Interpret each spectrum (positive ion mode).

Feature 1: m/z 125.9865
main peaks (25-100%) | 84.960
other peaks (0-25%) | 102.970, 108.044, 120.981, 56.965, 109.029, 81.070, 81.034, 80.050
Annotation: Probably not a sample metabolite as such: calcium adduct ion, CaC3H4NO2+. Retention time: 79 s.

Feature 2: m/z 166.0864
main peaks (25-100%) | 84.960, 120.081 [C8H10N+ (loss of CH2O2)], 123.081 [C8H11O+ (loss of HNCO)]
other peaks (0-25%) | 102.970, 109.065 [C7H9O+ (loss of C2H3NO)], 107.086 [C8H11+ (loss of CHNO2)], 121.084, 85.065 [C5H9O+ (loss of C4H3NO)], 166.086 [precursor], 149.096, 93.070 [C7H9+ (loss of C2H3NO2)], 143.997, 124.084, 131.086, 139.087, 81.070 [C6H9+ (loss of C3H3NO2)], 95.086, 120.981
Annotation: The ion is C9H12NO2+. Retention time: 79 s.

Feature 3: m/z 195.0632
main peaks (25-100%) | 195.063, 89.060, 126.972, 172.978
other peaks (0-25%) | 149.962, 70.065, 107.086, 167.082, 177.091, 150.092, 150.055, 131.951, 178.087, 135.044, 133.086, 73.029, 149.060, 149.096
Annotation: Low-mass fragments fit 89.060 C4H9O2+, 73.029 C3H5O2+. Retention time: 82 s.

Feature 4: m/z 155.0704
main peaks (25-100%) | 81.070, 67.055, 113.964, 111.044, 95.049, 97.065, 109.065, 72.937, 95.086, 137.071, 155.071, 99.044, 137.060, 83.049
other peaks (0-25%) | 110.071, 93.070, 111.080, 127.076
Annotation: Mass differences fit H2O to 137.060, CH2O2 to 109.065, C2H4O2 to 95.049, C2H2O3 to 81.070. Low-mass fragments fit 137.060 C8H9O2+, 127.076 C7H11O2+, 111.080 C7H11O+, 111.044 C6H7O2+, 110.071 C5H8N3+, 109.065 C7H9O+, 99.044 C5H7O2+, 97.065 C6H9O+, 95.086 C7H11+, 95.049 C6H7O+, 93.070 C7H9+, 83.049 C5H7O+, 81.070 C6H9+, 67.055 C5H7+. Retention time: 82 s.

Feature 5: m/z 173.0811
main peaks (25-100%) | 137.060 [C8H9O2+ (loss of 2 H2O)], 109.065 [C7H9O+ (loss of CH2O2 + H2O)], 81.070 [C6H9+ (loss of C2H4O4)], 127.076 [C7H11O2+ (loss of CH2O2)], 156.102, 111.044 [C6H7O2+ (loss of C2H6O2)]
other peaks (0-25%) | 155.070 [C8H11O3+ (loss of H2O)], 97.065 [C6H9O+ (loss of C2H4O3)], 100.112, 138.063, 150.014, 95.049 [C6H7O+ (loss of C2H6O3)], 93.070 [C7H9+ (loss of CH4O4)], 139.076, 173.081 [precursor], 128.144, 95.086 [C7H11+ (loss of CH2O4)], 155.107
Annotation: C8H13O4+; most likely C8H12O4 as [M+H]+. No structure assigned. Retention time: 83 s.

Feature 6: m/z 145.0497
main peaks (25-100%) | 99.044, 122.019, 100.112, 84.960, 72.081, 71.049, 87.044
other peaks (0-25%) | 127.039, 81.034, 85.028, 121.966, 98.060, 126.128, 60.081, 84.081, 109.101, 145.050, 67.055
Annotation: Mass differences fit H2O to 127.039, CH2O2 to 99.044, CH2O2 + H2O to 81.034, C2H2O3 to 71.049. Low-mass fragments fit 127.039 C6H7O3+, 99.044 C5H7O2+, 87.044 C4H7O2+, 85.028 C4H5O2+, 81.034 C5H5O+, 71.049 C4H7O+, 67.055 C5H7+. Retention time: 83 s.

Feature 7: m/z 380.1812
main peaks (25-100%) | 120.081 [C8H10N+], 72.081 [C4H10N+], 219.149 [C13H19N2O+]
other peaks (0-25%) | 247.145 [C14H19N2O2+], 281.114 [C13H17N2O5+ (loss of C5H9NO)], 84.081 [C5H10N+], 110.071 [C5H8N3+], 86.097 [C5H12N+], 70.065 [C4H8N+], 121.084, 220.153, 128.107 [C7H14NO+], 201.124 [C9H17N2O3+], 209.127, 136.076 [C8H10NO+], 70.006, 90.006, 74.060
Annotation: Tentatively Val-Phe-Asp, CC(C)C(N)C(=O)NC(Cc1ccccc1)C(=O)NC(CC(=O)O)C(=O)O or a related isomer (C18H25N3O6, [M+H]+). Retention time: 84 s.
Possible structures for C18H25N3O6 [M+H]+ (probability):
Val-Phe-Asp, CC(C)C(N)C(=O)NC(Cc1ccccc1)C(=O)NC(CC(=O)O)C(=O)O (62%)
other (38%)

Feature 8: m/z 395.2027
main peaks (25-100%) | 275.160 [C12H23N2O5+], 128.107 [C7H14NO+], 233.150 [C10H21N2O4+], 86.096 [C5H12N+], 116.071 [C5H10NO2+], 132.102 [C6H14NO2+], 120.081 [C8H10N+], 257.150 [C12H21N2O4+], 98.060 [C5H8NO+], 74.060 [C3H8NO+], 136.076 [C8H10NO+], 211.144 [C11H19N2O2+]
other peaks (0-25%) | 72.081 [C4H10N+], 311.160 [C15H23N2O5+ (loss of CH8O4)], 187.145 [C9H19N2O2+], 185.056 [C7H9N2O4+], 166.086 [C9H12NO2+], 85.029 [C4H5O2+]
Annotation: Ion formula probably C16H31N2O9+. Retention time: 84 s.

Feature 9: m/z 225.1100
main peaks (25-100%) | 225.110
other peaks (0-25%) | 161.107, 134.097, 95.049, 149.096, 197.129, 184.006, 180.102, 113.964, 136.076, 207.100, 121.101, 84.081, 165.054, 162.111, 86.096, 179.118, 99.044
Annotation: Mass differences fit H2O to 207.100. Low-mass fragments fit 161.107 C10H13N2+, 134.097 C9H12N+, 99.044 C5H7O2+, 86.096 C5H12N+, 84.081 C5H10N+. Retention time: 85 s.

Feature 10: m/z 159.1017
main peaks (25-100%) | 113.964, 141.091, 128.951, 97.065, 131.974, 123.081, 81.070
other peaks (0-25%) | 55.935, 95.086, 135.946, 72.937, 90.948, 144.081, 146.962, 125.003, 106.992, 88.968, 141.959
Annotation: C8H15O3+; most likely C8H14O3 as [M+H]+. No structure assigned. Some main peaks are unassigned, so the spectrum may be mixed. Retention time: 85 s.

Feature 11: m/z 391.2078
main peaks (25-100%) | 149.023 [C8H5O3+], 307.165 [C16H23N2O4+ (loss of CH8O4)], 355.186 [C17H27N2O6+ (loss of 2 H2O)], 230.139 [C11H20NO4+]
other peaks (0-25%) | 116.071 [C5H10NO2+], 71.086 [C5H11+], 57.070 [C4H9+], 229.154 [C11H21N2O3+], 86.096 [C5H12N+], 164.107 [C10H14NO+], 167.034 [C8H7O4+], 308.168, 150.027, 373.197 [C17H29N2O7+ (loss of H2O)], 356.190, 212.128 [C11H18NO3+], 242.102 [C11H16NO5+], 231.142
Annotation: Ion formula probably C17H31N2O8+. Another ion of the same compound would help confirm this. Retention time: 86 s.

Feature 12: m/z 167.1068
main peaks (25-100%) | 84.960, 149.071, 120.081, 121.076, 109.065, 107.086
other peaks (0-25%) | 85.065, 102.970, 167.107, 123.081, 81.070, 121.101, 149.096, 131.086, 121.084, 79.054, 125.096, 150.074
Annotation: Mass differences fit C2H4O2 to 107.086. Low-mass fragments fit 149.096 C10H13O+, 125.096 C8H13O+, 123.081 C8H11O+, 121.101 C9H13+, 121.076 C7H9N2+, 120.081 C8H10N+, 109.065 C7H9O+, 107.086 C8H11+, 85.065 C5H9O+, 81.070 C6H9+, 79.054 C6H7+. Retention time: 87 s.

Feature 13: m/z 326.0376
main peaks (25-100%) | 326.038 [precursor], 308.027 [C11H10N5O2S2+ (loss of H2O)], 233.037 [C9H7N5OS+•], 261.032 [C10H7N5O2S+•], 260.024 [C10H6N5O2S+ (loss of CH6OS)], 232.029 [C9H6N5OS+ (loss of C2H6O2S)]
other peaks (0-25%) | 246.044 [C10H8N5OS+ (loss of CH4O2S)], 295.019 [C10H9N5O2S2+•], 279.995 [C9H6N5O2S2+ (loss of C2H6O)], 309.031, 70.065 [C4H8N+], 84.081, 234.042, 279.024 [C10H9N5OS2+•], 280.032 [C10H10N5OS2+ (loss of CH2O2)], 262.035, 116.071, 86.096
Annotation: Likely Urothion, CSc1c(C(O)CO)sc2nc3nc(N)[nH]c(=O)c3nc12 (C11H11N5O3S2, [M+H]+). Retention time: 88 s.
Possible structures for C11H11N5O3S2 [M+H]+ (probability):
Urothion, CSc1c(C(O)CO)sc2nc3nc(N)[nH]c(=O)c3nc12 (77%)
other (23%)

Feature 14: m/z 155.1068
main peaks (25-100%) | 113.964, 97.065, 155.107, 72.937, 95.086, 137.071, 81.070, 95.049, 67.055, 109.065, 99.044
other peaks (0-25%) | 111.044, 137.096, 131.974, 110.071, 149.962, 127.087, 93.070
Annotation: Mass differences fit H2O to 137.096, C2H6O to 109.065, C4H8 to 99.044, C2H4O2 to 95.086. Low-mass fragments fit 137.096 C9H13O+, 127.087 C6H11N2O+, 111.044 C6H7O2+, 110.071 C5H8N3+, 109.065 C7H9O+, 99.044 C5H7O2+, 97.065 C6H9O+, 95.086 C7H11+, 95.049 C6H7O+, 93.070 C7H9+, 81.070 C6H9+, 67.055 C5H7+. Retention time: 88 s.

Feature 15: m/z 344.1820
main peaks (25-100%) | 116.071 [C5H10NO2+], 201.124 [C9H17N2O3+], 86.096 [C5H12N+], 70.065 [C4H8N+]
other peaks (0-25%) | 72.081 [C4H10N+], 155.118 [C8H15N2O+], 229.119 [C10H17N2O4+], 84.081 [C5H10N+], 185.092 [C8H13N2O3+], 200.140 [C9H18N3O2+], 141.103 [C7H13N2O+], 203.122, 175.119, 156.102, 183.113, 117.074, 229.155, 202.127
Annotation: Tentatively Asp-Leu-Pro, CC(C)CC(NC(=O)C(N)CC(=O)O)C(=O)N1CCCC1C(=O)O or a related isomer (C15H25N3O6, [M+H]+). Class: Carboxylic acids and derivatives. Retention time: 89 s.
Possible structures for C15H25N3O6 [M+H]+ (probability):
Asp-Ile-Pro, CCC(C)C(NC(=O)C(N)CC(=O)O)C(=O)N1CCCC1C(=O)O (6%)
Asp-Leu-Pro, CC(C)CC(NC(=O)C(N)CC(=O)O)C(=O)N1CCCC1C(=O)O (4%)
other (90%)

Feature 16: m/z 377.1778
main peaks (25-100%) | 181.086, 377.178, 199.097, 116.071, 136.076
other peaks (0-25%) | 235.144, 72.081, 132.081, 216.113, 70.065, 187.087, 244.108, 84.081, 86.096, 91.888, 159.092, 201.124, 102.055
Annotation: Low-mass fragments fit 136.076 C8H10NO+, 132.081 C9H10N+, 116.071 C5H10NO2+, 86.096 C5H12N+, 84.081 C5H10N+, 72.081 C4H10N+, 70.065 C4H8N+. Retention time: 89 s.

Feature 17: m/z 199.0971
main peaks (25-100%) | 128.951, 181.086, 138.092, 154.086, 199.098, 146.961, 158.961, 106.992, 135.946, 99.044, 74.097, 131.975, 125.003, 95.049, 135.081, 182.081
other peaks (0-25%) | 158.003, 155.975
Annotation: Mass differences fit H2O to 181.086, CH2O2 + H2O to 135.081. Low-mass fragments fit 154.086 C8H12NO2+, 138.092 C8H12NO+, 135.081 C9H11O+, 99.044 C5H7O2+, 95.049 C6H7O+. Retention time: 90 s.

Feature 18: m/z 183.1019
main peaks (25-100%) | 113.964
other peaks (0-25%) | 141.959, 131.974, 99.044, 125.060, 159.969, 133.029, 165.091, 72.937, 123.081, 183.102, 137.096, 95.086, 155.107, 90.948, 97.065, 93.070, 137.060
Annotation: C10H15O3+; most likely C10H14O3 as [M+H]+. No structure assigned. Some main peaks are unassigned, so the spectrum may be mixed. Retention time: 91 s.

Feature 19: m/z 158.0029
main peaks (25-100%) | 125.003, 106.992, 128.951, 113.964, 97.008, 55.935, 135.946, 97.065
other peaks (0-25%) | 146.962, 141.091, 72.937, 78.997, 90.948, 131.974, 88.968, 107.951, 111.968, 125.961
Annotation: Probably not a sample metabolite as such: iron adduct ion, FeC5H10O2+. Retention time: 91 s.

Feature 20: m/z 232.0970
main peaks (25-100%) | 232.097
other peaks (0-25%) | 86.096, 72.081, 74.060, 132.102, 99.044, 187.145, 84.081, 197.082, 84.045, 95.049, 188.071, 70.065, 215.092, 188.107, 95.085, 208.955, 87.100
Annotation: The ion is C13H14NO3+. A better scan would help confirm this. Retention time: 92 s.

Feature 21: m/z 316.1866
main peaks (25-100%) | 116.071 [C5H10NO2+], 173.129 [C8H17N2O2+], 86.096 [C5H12N+]
other peaks (0-25%) | 70.065 [C4H8N+], 201.124 [C9H17N2O3+], 172.133 [C9H18NO2+], 117.074, 87.055 [C3H7N2O+], 87.044 [C4H7O2+], 174.132, 199.181, 72.081, 84.081, 60.045, 128.107, 154.123
Annotation: C14H26N3O5+; most likely C14H25N3O5 as [M+H]+. No structure assigned. Class: Carboxylic acids and derivatives. Retention time: 94 s.
Possible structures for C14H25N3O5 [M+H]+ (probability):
Ser-Ile-Pro, CCC(C)C(NC(=O)C(N)CO)C(=O)N1CCCC1C(=O)O (22%)
Ser-Leu-Pro, CC(C)CC(NC(=O)C(N)CO)C(=O)N1CCCC1C(=O)O (17%)
other (61%)

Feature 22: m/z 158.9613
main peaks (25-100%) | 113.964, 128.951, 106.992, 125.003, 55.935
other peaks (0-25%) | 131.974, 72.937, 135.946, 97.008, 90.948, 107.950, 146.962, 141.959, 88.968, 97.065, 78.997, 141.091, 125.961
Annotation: Likely inorganic or metal-containing ion. Retention time: 94 s.

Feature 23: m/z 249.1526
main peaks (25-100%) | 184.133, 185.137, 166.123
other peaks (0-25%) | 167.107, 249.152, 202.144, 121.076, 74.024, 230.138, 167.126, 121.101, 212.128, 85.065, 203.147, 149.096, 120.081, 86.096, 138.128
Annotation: Ion formula probably C11H22NO5+. What was isolated is the M+1 isotope of that ion. Retention time: 95 s.

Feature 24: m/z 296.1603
main peaks (25-100%) | 191.118 [C11H15N2O+], 254.150 [C12H20N3O3+ (loss of C2H2O)]
other peaks (0-25%) | 120.081 [C8H10N+], 136.076 [C8H10NO+], 84.081 [C5H10N+], 192.121, 166.086 [C9H12NO2+], 86.097 [C5H12N+], 132.081 [C9H10N+], 149.107 [C9H13N2+], 70.065 [C4H8N+], 296.161 [precursor], 236.139 [C12H18N3O2+ (loss of C2H4O2)], 81.034 [C5H5O+], 87.044 [C4H7O2+], 84.045 [C4H6NO+], 121.084, 167.090
Annotation: Ion formula probably C14H22N3O4+. Retention time: 95 s.
Possible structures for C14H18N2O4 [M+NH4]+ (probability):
2-(2-acetamidopropanoylamino)-3-phenylpropanoic acid, CC(=O)NC(C)C(=O)NC(Cc1ccccc1)C(=O)O (15%)
other (85%)

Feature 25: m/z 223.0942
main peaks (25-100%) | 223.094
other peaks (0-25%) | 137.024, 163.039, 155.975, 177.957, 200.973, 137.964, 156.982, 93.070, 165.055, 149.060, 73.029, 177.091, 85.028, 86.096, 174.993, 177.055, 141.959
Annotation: Low-mass fragments fit 93.070 C7H9+, 86.096 C5H12N+, 85.028 C4H5O2+, 73.029 C3H5O2+. Retention time: 95 s.
